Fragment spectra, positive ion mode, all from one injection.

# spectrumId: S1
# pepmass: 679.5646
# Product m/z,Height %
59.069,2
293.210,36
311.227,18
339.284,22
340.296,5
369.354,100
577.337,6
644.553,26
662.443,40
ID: Tentative composition C45H75O4+. A better scan would help confirm this. Observed at 528 s.

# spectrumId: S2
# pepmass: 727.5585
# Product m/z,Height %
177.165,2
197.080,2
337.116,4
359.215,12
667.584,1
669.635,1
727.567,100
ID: The ion is C47H76NaO4+. This ion alone may not settle the call. Observed at 531 s.

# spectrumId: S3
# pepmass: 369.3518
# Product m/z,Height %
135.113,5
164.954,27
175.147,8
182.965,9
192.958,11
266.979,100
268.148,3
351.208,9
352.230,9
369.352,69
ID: Tentative composition C27H45+. A better scan would help confirm this. Much of the strong signal is not assigned to this ion. Observed at 533 s.

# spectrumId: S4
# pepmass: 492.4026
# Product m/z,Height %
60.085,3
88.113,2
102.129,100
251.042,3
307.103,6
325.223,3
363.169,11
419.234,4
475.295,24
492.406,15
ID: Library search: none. Ranked ion formulas (unconfirmed): C30H54NO4+ (42% of fragment height). Small ions: 102.129 C6H16N+. Observed at 533 s.

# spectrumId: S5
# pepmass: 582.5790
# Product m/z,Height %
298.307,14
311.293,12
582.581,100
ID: The ion is C37H76NO3+. A better scan would help confirm this. Observed at 533 s.

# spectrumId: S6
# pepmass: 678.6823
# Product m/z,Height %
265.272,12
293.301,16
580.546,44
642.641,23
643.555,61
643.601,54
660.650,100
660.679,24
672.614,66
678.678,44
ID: Reads as inorganic or metal-containing ion. Confidence 0.65. Observed at 534 s.

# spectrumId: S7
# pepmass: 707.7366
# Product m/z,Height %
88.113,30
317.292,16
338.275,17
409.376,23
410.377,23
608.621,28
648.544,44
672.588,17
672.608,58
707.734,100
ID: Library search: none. Formula: undetermined. Small ions: 88.113 C5H14N+. Observed at 534 s.

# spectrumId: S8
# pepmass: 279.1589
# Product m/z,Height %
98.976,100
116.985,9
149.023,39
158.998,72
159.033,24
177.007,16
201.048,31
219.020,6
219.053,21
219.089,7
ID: Probably not a sample metabolite as such: calcium adduct ion, CaC10H27N2O4+. Confidence 0.73. Observed at 535 s.

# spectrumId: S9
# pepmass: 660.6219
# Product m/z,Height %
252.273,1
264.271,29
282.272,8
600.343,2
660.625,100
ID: Tentative composition C43H82NO3+. A better scan would help confirm this. Observed at 536 s.

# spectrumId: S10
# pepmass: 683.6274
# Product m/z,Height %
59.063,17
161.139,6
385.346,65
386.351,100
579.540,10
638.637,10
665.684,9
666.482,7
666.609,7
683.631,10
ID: Tentative composition C41H83N2O5+. This ion alone may not settle the call. Confidence 0.59. Observed at 536 s.

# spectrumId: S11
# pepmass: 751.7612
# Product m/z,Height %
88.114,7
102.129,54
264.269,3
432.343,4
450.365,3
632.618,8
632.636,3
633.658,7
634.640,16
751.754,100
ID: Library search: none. Ranked ion formulas (unconfirmed): C48H99N2O3+ (46% of fragment height). Small ions: 102.129 C6H16N+. Observed at 536 s.

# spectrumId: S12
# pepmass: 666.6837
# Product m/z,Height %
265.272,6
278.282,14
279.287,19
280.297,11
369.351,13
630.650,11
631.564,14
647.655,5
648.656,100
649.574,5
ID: Reads as inorganic or metal-containing ion. A better scan would help confirm this. Confidence 0.74. Observed at 541 s.

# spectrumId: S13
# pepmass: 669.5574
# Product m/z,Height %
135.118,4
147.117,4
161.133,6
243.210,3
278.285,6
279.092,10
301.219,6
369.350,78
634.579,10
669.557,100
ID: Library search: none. Formula: undetermined. Small ions: 161.133 C12H17+, 147.117 C11H15+. Observed at 544 s.

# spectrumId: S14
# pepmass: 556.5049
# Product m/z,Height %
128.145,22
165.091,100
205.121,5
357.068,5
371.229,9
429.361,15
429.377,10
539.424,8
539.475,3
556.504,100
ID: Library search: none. Ranked ion formulas (unconfirmed): C37H66NO2+ (40% of fragment height); C32H66N3O4+ (43% of fragment height). If right, neutral C37H65NO2, [M+H]+. Assuming C37H66NO2+: peaks explained: 205.121 C13H17O2+, 165.091 C10H13O2+. Observed at 545 s.

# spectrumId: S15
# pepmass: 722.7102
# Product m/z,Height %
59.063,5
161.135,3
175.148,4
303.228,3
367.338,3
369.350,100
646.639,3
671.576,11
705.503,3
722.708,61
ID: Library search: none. Ranked ion formulas (unconfirmed): C50H92NO+ (51% of fragment height). Observed at 549 s.

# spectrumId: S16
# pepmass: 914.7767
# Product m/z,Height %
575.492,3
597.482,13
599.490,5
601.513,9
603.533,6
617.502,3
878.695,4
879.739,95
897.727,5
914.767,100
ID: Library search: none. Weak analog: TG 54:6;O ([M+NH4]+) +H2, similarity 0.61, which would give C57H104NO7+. Formula: undetermined. Observed at 551 s.

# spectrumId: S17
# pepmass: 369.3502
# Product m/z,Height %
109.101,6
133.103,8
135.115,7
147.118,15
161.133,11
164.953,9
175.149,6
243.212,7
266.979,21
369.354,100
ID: The ion is C27H45+. Possibly formed in the source. Observed at 555 s.

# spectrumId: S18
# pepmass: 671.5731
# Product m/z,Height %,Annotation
147.118,5,
161.132,6,C12H17+
203.177,4,
243.209,4,
303.230,8,C20H31O2+
341.304,4,
367.335,5,C27H43+
369.350,100,C27H45+
636.595,13,
671.572,96,precursor
ID: Likely the lipid CE 20:5 (C47H74O2, [M+H]+). Confidence 0.71. Observed at 555 s.

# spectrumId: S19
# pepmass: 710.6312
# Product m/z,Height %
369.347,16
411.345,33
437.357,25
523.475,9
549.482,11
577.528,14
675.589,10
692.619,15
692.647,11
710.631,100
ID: The ion is C43H84NO6+. A better scan would help confirm this. Observed at 556 s.

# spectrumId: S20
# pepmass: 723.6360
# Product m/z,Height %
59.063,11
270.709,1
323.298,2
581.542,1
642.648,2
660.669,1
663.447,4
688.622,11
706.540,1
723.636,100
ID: Tentative composition C47H83N2O3+. This ion alone may not settle the call. Observed at 556 s.

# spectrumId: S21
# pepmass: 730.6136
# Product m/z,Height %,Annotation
161.130,5,
184.074,6,
367.334,12,C27H43+
369.350,100,C27H45+
665.413,9,
695.579,20,C49H75O2+ (H2O + NH3 lost)
695.599,17,C49H77NO+•
713.460,6,
713.501,7,
730.618,42,precursor
ID: Tentatively the lipid CE 22:6;O (C49H76O3, [M+NH4]+). A better scan would help confirm this. Confidence 0.66. Observed at 556 s.

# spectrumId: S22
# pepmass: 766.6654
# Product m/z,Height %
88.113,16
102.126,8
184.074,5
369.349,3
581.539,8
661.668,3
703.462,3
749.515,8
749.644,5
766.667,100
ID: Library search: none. Formula: undetermined. Mass differences fit NH3 to 749.644. Small ions: 88.113 C5H14N+. Observed at 561 s.

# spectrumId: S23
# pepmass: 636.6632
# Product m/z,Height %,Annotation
268.299,28,C18H38N+
286.309,1,C18H40NO+
296.330,3,C20H42N+
368.387,12,C24H50NO+
368.406,2,
539.405,1,
556.451,2,
601.528,2,
618.652,32,C42H84NO+ (H2O lost)
636.662,100,precursor
ID: Tentatively N-[(2S,3R)-3-hydroxyoctadecan-2-yl]tetracosanamide, CCCCCCCCCCCCCCCCCCCCCCCC(=O)NC(C)C(O)CCCCCCCCCCCCCCC or a related isomer (C42H85NO2, [M+H]+). Confidence 0.52. Observed at 563 s.
Candidates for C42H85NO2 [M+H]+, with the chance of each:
  N-[(2S,3R)-3-hydroxyoctadecan-2-yl]tetracosanamide, CCCCCCCCCCCCCCCCCCCCCCCC(=O)NC(C)C(O)CCCCCCCCCCCCCCC, p=0.52
  N-(1-hydroxyoctadecan-2-yl)tetracosanamide, CCCCCCCCCCCCCCCCCCCCCCCC(=O)NC(CO)CCCCCCCCCCCCCCCC, p=0.05
  not listed, p=0.43

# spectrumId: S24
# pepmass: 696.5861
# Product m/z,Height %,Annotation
147.120,3,
215.180,4,C16H23+
245.227,4,C18H29+
329.294,4,
369.349,76,
579.516,13,C40H67O2+
580.525,6,
581.535,100,
661.586,5,
696.589,21,precursor
ID: Tentative composition C45H78NO4+. Confidence 0.62. Observed at 563 s.

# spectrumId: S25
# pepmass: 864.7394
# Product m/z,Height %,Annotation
545.448,6,
567.442,9,C37H59O4+
569.458,14,C37H61O4+
591.489,8,
597.472,7,
605.450,8,
829.703,100,C56H93O4+ (H2O + NH3 lost)
846.733,16,C56H96NO4+ (H2O lost)
847.688,9,
847.722,10,C56H95O5+ (NH3 lost)
ID: Tentative composition C56H98NO5+. Confidence 0.52. Observed at 564 s.

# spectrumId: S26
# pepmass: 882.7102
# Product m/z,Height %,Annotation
563.477,5,
571.451,7,
571.482,13,
573.490,45,C37H65O4+
575.503,31,C37H67O4+
623.500,4,C41H67O4+
623.520,14,
847.667,4,
865.674,16,
882.714,100,precursor
ID: Tentative composition C55H96NO7+. A better scan would help confirm this. Confidence 0.72. Observed at 564 s.

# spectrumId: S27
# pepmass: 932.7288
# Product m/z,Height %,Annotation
337.275,3,C21H37O3+
339.283,2,
597.486,5,C39H65O4+
611.465,3,C39H63O5+
613.474,5,
621.486,33,C41H65O4+
623.500,21,C41H67O4+
625.521,5,C41H69O4+
915.698,17,
932.730,100,precursor
ID: Tentative composition C59H98NO7+. Confidence 0.59. Observed at 564 s.

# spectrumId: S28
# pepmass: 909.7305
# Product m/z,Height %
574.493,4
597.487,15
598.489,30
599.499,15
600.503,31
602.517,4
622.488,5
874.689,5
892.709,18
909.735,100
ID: Tentative composition C54H102O8P+. This ion alone may not settle the call. Observed at 566 s.

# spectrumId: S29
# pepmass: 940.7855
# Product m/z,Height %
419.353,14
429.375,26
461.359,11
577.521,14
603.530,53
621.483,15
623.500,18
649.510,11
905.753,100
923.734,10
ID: Tentative composition C59H104NO7+. What was isolated is the M+2 isotope of that ion. Observed at 567 s.

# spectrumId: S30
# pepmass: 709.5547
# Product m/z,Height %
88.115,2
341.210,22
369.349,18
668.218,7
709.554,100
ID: Tentatively the lipid CE 20:5;O (C47H74O3, [M+Na]+). This ion alone may not settle the call. Confidence 0.58. Observed at 568 s.

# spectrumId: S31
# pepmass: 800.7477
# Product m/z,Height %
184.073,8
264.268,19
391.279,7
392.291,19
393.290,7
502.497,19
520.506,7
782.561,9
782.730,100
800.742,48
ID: Tentative composition C52H98NO4+. A better scan would help confirm this. Observed at 569 s.

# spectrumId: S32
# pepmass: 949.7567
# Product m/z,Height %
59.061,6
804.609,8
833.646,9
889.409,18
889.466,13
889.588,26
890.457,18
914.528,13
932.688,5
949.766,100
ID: Tentative composition C59H101N2O7+. This ion alone may not settle the call. Observed at 570 s.

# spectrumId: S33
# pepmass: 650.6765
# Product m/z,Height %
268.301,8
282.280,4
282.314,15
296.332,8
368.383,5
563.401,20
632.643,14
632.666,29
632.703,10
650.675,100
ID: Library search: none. Formula: undetermined. Mass differences fit H2O to 632.666. Observed at 571 s.

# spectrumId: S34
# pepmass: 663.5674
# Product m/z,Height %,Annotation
147.117,4,
161.131,3,
175.147,3,
179.141,2,
243.211,2,
277.216,13,C18H29O2+
287.275,2,
295.227,23,C18H31O3+
369.351,100,C27H45+
663.569,26,precursor
ID: C45H75O3+; most likely C45H74O3 as [M+H]+. No structure assigned. Confidence 1.00. Observed at 571 s.
Candidates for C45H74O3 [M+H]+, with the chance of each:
  CCCCCc1oc(CCCCCCC(=O)OC2CCC3(C)C(=CCC4C3CCC3(C)C(C(C)CCCC(C)C)CCC43)C2)c(C)c1C, p=0.14
  not listed, p=0.86

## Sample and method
Organism: Homo sapiens
Study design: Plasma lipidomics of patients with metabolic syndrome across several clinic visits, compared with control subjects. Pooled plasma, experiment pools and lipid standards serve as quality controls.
Material: plasma
Time: visit 3
Clinical group: metabolic syndrome
Dataset: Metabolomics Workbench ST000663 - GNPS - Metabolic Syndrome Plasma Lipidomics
